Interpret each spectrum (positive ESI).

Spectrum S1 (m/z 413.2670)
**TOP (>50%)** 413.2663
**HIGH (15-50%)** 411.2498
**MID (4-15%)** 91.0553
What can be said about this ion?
The ion is C24H38NaO4+. A better scan would help confirm this. Retention 5.6 min.

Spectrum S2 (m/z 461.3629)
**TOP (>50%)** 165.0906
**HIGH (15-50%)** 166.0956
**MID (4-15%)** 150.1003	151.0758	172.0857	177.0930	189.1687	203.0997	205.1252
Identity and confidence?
Tentatively 13'-carboxy-alpha-tocopherol, Cc1c(C)c2c(c(C)c1O)CCC(C)(CCCC(C)CCCC(C)CCCC(C)C(=O)O)O2 or a related isomer (C29H48O4, [M+H]+). Class: Prenol lipids. A better scan would help confirm this. Estimated probability 0.51. Retention 7.4 min.
Ranked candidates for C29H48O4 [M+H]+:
- 13'-carboxy-alpha-tocopherol, Cc1c(C)c2c(c(C)c1O)CCC(C)(CCCC(C)CCCC(C)CCCC(C)C(=O)O)O2, p=51%
- something else, p=49%

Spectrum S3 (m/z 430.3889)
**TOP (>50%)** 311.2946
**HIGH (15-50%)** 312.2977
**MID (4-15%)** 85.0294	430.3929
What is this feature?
Tentative composition C25H52NO4+. Estimated probability 0.87. Retention 7.4 min.
Ranked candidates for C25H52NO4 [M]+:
- bis(2-hydroxyethyl)-methyl-(2-octadecanoyloxyethyl)azanium, CCCCCCCCCCCCCCCCCC(=O)OCC[N+](C)(CCO)CCO, p=45%
- something else, p=55%

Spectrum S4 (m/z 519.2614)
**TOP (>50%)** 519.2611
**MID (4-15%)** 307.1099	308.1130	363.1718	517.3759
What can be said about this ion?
Tentative composition C32H36N2NaO3+. Another ion of the same compound would help confirm this. Estimated probability 0.84. Retention 8.4 min.

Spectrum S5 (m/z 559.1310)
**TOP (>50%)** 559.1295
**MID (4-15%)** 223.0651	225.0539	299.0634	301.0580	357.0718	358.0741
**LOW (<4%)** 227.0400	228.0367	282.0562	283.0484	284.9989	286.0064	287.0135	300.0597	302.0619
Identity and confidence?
Likely siloxane background ion. A better scan would help confirm this. Estimated probability 0.93. Retention 8.5 min.

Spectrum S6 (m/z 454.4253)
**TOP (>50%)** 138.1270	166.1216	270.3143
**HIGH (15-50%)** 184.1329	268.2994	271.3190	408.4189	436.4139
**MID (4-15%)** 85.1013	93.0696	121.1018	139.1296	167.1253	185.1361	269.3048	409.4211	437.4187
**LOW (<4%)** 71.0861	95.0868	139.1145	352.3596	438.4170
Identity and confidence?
Losses from the precursor: H2O to 436.4139, CH2O2 to 408.4189. Tentatively 10-(octadecylamino)-10-oxodecanoic acid, CCCCCCCCCCCCCCCCCCNC(=O)CCCCCCCCC(=O)O or a related isomer (C28H55NO3, [M+H]+). Class: Fatty Acyls. Estimated probability 0.69. Retention 9.3 min.
Ranked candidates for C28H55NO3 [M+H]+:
- 10-(octadecylamino)-10-oxodecanoic acid, CCCCCCCCCCCCCCCCCCNC(=O)CCCCCCCCC(=O)O, p=69%
- something else, p=31%

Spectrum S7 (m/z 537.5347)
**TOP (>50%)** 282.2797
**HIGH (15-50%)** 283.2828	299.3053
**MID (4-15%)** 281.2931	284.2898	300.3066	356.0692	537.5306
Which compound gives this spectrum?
Tentatively N-[2-(hexadecanoylamino)ethyl]hexadecanamide, CCCCCCCCCCCCCCCC(=O)NCCNC(=O)CCCCCCCCCCCCCCC or a related isomer (C34H68N2O2, [M+H]+). Class: Fatty Acyls. Estimated probability 0.68. Retention 9.4 min.
Ranked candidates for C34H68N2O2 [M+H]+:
- N-[2-(hexadecanoylamino)ethyl]hexadecanamide, CCCCCCCCCCCCCCCC(=O)NCCNC(=O)CCCCCCCCCCCCCCC, p=68%
- something else, p=32%

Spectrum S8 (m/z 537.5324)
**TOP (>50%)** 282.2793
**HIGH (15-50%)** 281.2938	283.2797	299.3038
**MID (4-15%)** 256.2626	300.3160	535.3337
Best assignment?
Tentatively N-[2-(hexadecanoylamino)ethyl]hexadecanamide, CCCCCCCCCCCCCCCC(=O)NCCNC(=O)CCCCCCCCCCCCCCC or a related isomer (C34H68N2O2, [M+H]+). Class: Fatty Acyls. Estimated probability 0.67. Retention 9.4 min.
Ranked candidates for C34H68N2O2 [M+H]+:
- N-[2-(hexadecanoylamino)ethyl]hexadecanamide, CCCCCCCCCCCCCCCC(=O)NCCNC(=O)CCCCCCCCCCCCCCC, p=67%
- something else, p=33%

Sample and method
Species: Acinonyx jubatus
MS platform: maXis
Preparation in this study: Dried stool extracted with 50% methanol, homogenized, centrifuged; UHPLC Kinetex C18 with water/acetonitrile 0.1% formic acid gradient; maXis Q-TOF, positive ESI, data-dependent MS/MS.
This injection: material: feces; health: healthy; time: day 3 of diet change
Data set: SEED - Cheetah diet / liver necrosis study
Tags: cheetah, liver, diet, food, fecal
Repository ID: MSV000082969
